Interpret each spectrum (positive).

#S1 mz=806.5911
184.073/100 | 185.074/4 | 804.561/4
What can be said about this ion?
A weak lead: PS 37:0, C43H84NO10P, [M+H]+. Confidence 0.61. RT 441 s.

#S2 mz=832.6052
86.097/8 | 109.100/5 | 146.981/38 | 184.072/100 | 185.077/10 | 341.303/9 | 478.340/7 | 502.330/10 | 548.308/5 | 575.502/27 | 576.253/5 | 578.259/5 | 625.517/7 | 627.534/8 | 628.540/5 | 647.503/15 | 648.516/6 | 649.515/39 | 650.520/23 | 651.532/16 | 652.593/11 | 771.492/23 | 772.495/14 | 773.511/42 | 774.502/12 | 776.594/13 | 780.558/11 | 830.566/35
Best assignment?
A weak lead: PS 39:1, C45H86NO10P, [M+H]+. A better scan would help confirm this. Confidence 0.63. RT 464 s.
Assigned peaks: 780.558 C44H79NO8P+ (loss of CH8O2) | 648.516 C39H70NO6+ (loss of C6H17O4P) | 628.540 C37H75NO4P+ | 625.517 C34H74O7P+ | 575.502 C37H67O4+ | 502.330 C26H49NO6P+ | 341.303 C21H41O3+ | 109.100 C8H13+ | 86.097 C5H12N+

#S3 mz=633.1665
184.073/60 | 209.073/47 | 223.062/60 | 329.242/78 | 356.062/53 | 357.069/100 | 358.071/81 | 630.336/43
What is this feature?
Reads as siloxane background ion. A better scan would help confirm this. Confidence 0.93. RT 540 s.

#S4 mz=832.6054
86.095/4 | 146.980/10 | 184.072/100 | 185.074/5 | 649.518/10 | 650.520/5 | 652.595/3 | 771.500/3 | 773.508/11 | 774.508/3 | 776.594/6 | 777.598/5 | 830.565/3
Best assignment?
Tentative composition C45H87NO10P+. A better scan would help confirm this. Confidence 0.71. RT 541 s.
Assigned peaks: 777.598 C43H86O9P+ (loss of C2HNO)

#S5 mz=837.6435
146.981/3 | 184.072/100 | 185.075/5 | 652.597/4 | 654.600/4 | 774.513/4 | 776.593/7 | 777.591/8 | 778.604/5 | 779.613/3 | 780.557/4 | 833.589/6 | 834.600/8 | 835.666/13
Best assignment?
Tentative composition C48H90N2O7P+. Another ion of the same compound would help confirm this. Confidence 0.54. RT 543 s.
Assigned peaks: 778.604 C46H85NO6P+ (loss of C2H5NO) | 777.591 C45H82N2O6P+ (loss of C3H8O) | 776.593 C46H83NO6P+ (loss of C2H7NO)

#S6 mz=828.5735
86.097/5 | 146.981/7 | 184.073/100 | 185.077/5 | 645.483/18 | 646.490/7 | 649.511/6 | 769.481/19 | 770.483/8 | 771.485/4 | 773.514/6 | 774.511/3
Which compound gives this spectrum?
Tentative composition C45H83NO10P+. Confidence 0.51. RT 551 s.
Assigned peaks: 86.097 C5H12N+

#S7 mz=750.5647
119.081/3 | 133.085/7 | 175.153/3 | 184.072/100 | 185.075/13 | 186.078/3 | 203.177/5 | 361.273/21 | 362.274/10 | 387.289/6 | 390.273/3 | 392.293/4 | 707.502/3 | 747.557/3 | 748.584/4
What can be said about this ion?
Tentative composition C40H81NO9P+. Confidence 0.60. RT 557 s.
Assigned peaks: 387.289 C25H39O3+ | 361.273 C23H37O3+ | 203.177 C15H23+

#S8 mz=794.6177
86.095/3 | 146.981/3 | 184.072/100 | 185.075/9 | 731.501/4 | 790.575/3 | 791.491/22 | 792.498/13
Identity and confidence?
Ion C46H85NO7P+, likely [M+H]+ of C46H84NO7P; structure open. Confidence 0.80. RT 558 s.

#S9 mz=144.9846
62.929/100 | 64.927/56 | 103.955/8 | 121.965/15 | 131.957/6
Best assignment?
Reads as inorganic or metal-containing ion. Confidence 0.80. RT 730 s.

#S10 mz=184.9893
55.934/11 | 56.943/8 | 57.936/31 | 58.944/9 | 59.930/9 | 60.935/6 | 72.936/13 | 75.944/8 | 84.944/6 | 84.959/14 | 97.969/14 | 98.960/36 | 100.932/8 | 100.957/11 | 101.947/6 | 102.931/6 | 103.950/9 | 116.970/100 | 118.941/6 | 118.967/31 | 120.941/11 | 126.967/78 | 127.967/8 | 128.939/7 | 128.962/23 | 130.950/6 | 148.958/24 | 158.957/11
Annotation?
Reads as inorganic or metal-containing ion. Confidence 0.80. RT 734 s.

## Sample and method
Organism: Homo sapiens
Instrument: maXis
Study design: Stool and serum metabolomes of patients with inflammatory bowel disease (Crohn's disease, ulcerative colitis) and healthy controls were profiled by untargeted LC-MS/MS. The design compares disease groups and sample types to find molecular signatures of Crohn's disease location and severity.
Sample: clinical group: inflammatory bowel disease; material: blood serum
Study: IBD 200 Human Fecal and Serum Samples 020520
